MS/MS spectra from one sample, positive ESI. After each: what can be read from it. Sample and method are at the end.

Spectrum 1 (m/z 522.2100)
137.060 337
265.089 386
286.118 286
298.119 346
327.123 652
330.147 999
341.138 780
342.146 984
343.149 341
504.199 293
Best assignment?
Mass differences fit C6H12O6 to 342.146. Candidate ion formulas, none certain: C22H37NO11P+ (100% of fragment height); C27H33NNaO8+ (96% of fragment height). If C22H37NO11P+: assigned ions: 504.199 C22H35NO10P+, 330.147 C15H25NO5P+, 265.089 C17H13O3+, 137.060 C8H9O2+. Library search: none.

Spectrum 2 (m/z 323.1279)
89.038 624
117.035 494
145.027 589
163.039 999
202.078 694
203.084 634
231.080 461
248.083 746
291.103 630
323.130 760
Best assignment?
Tentative composition C20H19O4+. Confidence 0.89.
Fragment ions: m/z 89.038 C7H5+; m/z 117.035 C8H5O+; m/z 163.039 C9H7O3+ (loss of C11H12O); m/z 202.078 C16H10+•; m/z 231.080 C17H11O+ (loss of C3H8O3); m/z 291.103 C19H15O3+ (loss of CH4O); m/z 323.130 C20H19O4+ (precursor)

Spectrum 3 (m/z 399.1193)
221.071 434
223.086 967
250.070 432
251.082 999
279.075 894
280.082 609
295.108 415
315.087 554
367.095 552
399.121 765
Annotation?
Tentative composition C20H19N2O7+. Confidence 0.83.
Fragment ions: m/z 221.071 C14H9N2O+ (loss of C6H10O6); m/z 223.086 C11H13NO4+•; m/z 251.082 C15H11N2O2+ (loss of C5H8O5); m/z 279.075 C13H13NO6+•; m/z 280.082 C13H14NO6+ (loss of C7H5NO); m/z 295.108 C17H15N2O3+ (loss of C3H4O4); m/z 315.087 C17H15O6+ (loss of C3H4N2O); m/z 367.095 C19H15N2O6+ (loss of CH4O); m/z 399.121 C20H19N2O7+ (precursor)
Ranked candidates for C20H18N2O7 [M+H]+: COC(=O)C1=C(C(=O)OC)N(c2cc(C(=O)OC)cc3nc(C)oc23)C=CC=C1: 16%; COC(=O)C1=C(C(=O)OC)N(c2ccc3c(c2)C2(OCCO2)C(=O)N3)C=CC=C1: 5%; other: 79%

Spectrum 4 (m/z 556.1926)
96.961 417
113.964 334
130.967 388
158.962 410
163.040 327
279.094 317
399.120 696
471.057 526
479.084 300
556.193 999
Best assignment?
No formula scored well. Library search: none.

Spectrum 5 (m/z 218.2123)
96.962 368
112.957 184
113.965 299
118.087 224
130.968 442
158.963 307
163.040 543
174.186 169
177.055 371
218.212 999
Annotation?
Tentative composition C12H28NO2+. Some main peaks are unassigned, so the spectrum may be mixed.

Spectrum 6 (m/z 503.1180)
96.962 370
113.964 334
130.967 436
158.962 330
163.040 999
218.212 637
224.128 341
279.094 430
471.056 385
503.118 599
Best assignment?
No formula scored well. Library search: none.

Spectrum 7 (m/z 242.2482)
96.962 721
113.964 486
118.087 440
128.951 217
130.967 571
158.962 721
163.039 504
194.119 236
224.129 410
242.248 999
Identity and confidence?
Composition C15H32NO+; not identified further. This scan alone may not settle the call. Some main peaks are unassigned, so the spectrum may be mixed.

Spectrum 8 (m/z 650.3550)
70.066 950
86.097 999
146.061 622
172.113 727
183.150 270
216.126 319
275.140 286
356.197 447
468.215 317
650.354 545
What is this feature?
Tentative composition C35H48N5O7+. Confidence 0.74.
Fragment ions: m/z 70.066 C4H8N+; m/z 86.097 C5H12N+; m/z 146.061 C9H8NO+; m/z 172.113 C12H14N+; m/z 183.150 C10H19N2O+; m/z 275.140 C15H19N2O3+; m/z 468.215 C25H30N3O6+ (loss of C10H18N2O); m/z 650.354 C35H48N5O7+ (precursor)

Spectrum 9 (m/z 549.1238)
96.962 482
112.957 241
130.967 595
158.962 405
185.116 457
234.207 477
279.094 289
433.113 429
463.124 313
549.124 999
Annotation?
Composition C25H25O14+; not identified further. This scan alone may not settle the call. Some main peaks are unassigned, so the spectrum may be mixed.

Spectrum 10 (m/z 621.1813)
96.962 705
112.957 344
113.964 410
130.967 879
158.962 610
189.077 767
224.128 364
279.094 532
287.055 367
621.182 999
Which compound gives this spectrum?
Composition C29H33O15+; not identified further. This scan alone may not settle the call. Some main peaks are unassigned, so the spectrum may be mixed.

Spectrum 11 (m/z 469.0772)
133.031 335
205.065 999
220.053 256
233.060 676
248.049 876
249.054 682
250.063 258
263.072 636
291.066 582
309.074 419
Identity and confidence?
Tentatively cromolyn, O=C(O)c1cc(=O)c2c(OCC(O)COc3cccc4oc(C(=O)O)cc(=O)c34)cccc2o1 (C23H16O11, [M+H]+). Confidence 0.58.
Fragment ions: m/z 205.065 C15H9O+; m/z 220.053 C15H8O2+•; m/z 233.060 C16H9O2+; m/z 250.063 C16H10O3+•; m/z 263.072 C17H11O3+; m/z 291.066 C18H11O4+ (loss of C5H6O7)

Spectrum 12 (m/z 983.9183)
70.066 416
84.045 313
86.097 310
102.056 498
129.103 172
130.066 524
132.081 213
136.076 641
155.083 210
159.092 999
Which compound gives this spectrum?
Fragments with one fitting formula: 130.066 C9H8N+, 102.056 C4H8NO2+, 86.097 C5H12N+, 84.045 C4H6NO+, 70.066 C4H8N+. No formula scored well. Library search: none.

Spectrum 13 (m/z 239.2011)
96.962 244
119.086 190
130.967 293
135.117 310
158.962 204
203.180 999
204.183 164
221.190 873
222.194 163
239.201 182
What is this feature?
Likely formula C15H26O2 ([M+H]+, ion C15H27O2+). Confidence 0.76.
Fragment ions: m/z 119.086 C9H11+ (loss of C6H16O2); m/z 135.117 C10H15+ (loss of C5H12O2); m/z 203.180 C15H23+ (loss of 2 H2O); m/z 221.190 C15H25O+ (loss of H2O); m/z 239.201 C15H27O2+ (precursor)
Ranked candidates for C15H26O2 [M+H]+: Bisabolol oxide A, CC1=CCC(C2(C)CCC(O)C(C)(C)O2)CC1: 8%; Bisabolol oxide B, CC1=CCC(C2(C)CCC(C(C)(C)O)O2)CC1: 7%; other: 85%

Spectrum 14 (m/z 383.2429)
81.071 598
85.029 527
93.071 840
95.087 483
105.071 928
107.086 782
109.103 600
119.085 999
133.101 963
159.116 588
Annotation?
Likely formula C21H34O6 ([M+H]+, ion C21H35O6+). Likely class: Prenol lipids. Confidence 0.73.
Fragment ions: m/z 81.071 C6H9+; m/z 85.029 C4H5O2+; m/z 93.071 C7H9+; m/z 95.087 C7H11+; m/z 105.071 C8H9+; m/z 107.086 C8H11+; m/z 109.103 C8H13+; m/z 119.085 C9H11+

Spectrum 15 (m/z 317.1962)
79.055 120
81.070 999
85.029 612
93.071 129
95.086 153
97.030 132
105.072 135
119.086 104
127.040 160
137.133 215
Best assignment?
Likely formula C16H28O6 ([M+H]+, ion C16H29O6+). Confidence 0.89.
Fragment ions: m/z 79.055 C6H7+; m/z 81.070 C6H9+; m/z 85.029 C4H5O2+; m/z 93.071 C7H9+; m/z 95.086 C7H11+; m/z 97.030 C5H5O2+; m/z 119.086 C9H11+ (loss of C7H18O6); m/z 127.040 C6H7O3+ (loss of C10H22O3); m/z 137.133 C10H17+ (loss of C6H12O6)

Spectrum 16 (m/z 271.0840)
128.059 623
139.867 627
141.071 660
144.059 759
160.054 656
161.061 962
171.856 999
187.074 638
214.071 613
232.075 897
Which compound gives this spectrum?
Fragments with one fitting formula: 141.071 C11H9+. No formula scored well. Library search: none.

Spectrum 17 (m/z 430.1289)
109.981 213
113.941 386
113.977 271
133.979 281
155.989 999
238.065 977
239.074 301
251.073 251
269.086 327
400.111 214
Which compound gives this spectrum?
No formula scored well. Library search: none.

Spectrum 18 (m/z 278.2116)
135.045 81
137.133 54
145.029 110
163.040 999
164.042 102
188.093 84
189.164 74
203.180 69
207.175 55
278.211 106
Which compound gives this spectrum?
Tentative composition C17H28NO2+. Some main peaks are unassigned, so the spectrum may be mixed.

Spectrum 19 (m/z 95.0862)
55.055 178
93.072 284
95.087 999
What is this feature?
Tentative composition C7H11+. May be an in-source fragment.

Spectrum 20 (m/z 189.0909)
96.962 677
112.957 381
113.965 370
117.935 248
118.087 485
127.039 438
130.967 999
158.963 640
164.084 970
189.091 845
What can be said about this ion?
No formula scored well. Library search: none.

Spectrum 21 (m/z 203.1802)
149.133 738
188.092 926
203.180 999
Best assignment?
Composition C15H23+; not identified further. This scan alone may not settle the call.

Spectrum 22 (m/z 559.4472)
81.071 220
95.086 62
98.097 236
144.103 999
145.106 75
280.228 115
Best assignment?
Candidate ion formulas, none certain: C34H59N2O4+ (79% of fragment height). If C34H59N2O4+: fragment formulas: 280.228 C17H30NO2+, 144.103 C7H14NO2+, 98.097 C6H12N+, 95.086 C7H11+, 81.071 C6H9+. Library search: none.

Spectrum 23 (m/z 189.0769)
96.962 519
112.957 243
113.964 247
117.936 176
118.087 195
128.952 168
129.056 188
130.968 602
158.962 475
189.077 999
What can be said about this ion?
Mass differences fit C2H4O2 to 129.056. No formula scored well. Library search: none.

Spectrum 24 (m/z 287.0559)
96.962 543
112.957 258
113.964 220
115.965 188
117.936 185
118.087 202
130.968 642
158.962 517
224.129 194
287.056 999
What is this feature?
Likely inorganic or metal-containing ion. Confidence 0.80.

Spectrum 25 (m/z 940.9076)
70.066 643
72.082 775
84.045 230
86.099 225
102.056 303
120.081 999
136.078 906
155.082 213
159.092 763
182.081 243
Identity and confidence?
Fragments with one fitting formula: 159.092 C10H11N2+, 136.078 C8H10NO+, 120.081 C8H10N+, 102.056 C4H8NO2+, 84.045 C4H6NO+, 72.082 C4H10N+, 70.066 C4H8N+. No formula scored well. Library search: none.

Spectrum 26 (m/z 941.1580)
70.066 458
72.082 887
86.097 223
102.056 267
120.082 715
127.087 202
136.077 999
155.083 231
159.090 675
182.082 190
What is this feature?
Fragments with one fitting formula: 120.082 C8H10N+, 102.056 C4H8NO2+, 86.097 C5H12N+, 72.082 C4H10N+, 70.066 C4H8N+. No formula scored well. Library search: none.

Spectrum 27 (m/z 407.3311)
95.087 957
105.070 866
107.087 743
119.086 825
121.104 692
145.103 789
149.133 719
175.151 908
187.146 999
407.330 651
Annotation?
Composition C29H43O+; not identified further. Likely class: Prenol lipids. Confidence 0.95.
Fragment ions: m/z 95.087 C7H11+; m/z 105.070 C8H9+; m/z 107.087 C8H11+; m/z 119.086 C9H11+; m/z 145.103 C11H13+; m/z 149.133 C11H17+; m/z 407.330 C29H43O+ (precursor)

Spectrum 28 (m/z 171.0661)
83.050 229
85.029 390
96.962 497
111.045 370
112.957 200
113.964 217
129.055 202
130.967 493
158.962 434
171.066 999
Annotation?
Mass differences fit C2H2O to 129.055, C2H4O2 to 111.045. Fragments with one fitting formula: 85.029 C4H5O2+, 83.050 C5H7O+. No formula scored well. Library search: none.

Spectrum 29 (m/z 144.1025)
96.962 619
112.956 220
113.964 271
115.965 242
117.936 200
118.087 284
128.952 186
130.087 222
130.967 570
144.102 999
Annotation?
Tentative composition C7H14NO2+. Some main peaks are unassigned, so the spectrum may be mixed.

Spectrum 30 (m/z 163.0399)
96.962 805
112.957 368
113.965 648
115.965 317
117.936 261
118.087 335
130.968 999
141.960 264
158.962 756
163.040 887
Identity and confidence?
Reads as calcium adduct ion (CaC6H12ONa+). Confidence 0.61.

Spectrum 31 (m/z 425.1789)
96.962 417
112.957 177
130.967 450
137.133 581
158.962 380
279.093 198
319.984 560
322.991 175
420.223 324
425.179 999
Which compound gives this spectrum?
Composition C19H30NaO9+; not identified further. This ion alone may not settle the call. Some main peaks are unassigned, so the spectrum may be mixed.

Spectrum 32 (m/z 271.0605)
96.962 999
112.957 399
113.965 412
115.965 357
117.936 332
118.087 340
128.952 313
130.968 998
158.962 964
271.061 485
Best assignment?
Reads as iron adduct ion (FeC9H20O4Na+). Confidence 0.68.

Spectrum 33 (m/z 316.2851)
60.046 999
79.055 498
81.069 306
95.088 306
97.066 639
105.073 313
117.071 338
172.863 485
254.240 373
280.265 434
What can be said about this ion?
Composition C18H38NO3+; not identified further. Some main peaks are unassigned, so the spectrum may be mixed.

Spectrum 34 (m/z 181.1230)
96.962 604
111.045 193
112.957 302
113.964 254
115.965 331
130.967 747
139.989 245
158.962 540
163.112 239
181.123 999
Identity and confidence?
Likely formula C11H16O2 ([M+H]+, ion C11H17O2+). Some main peaks are unassigned, so the spectrum may be mixed.
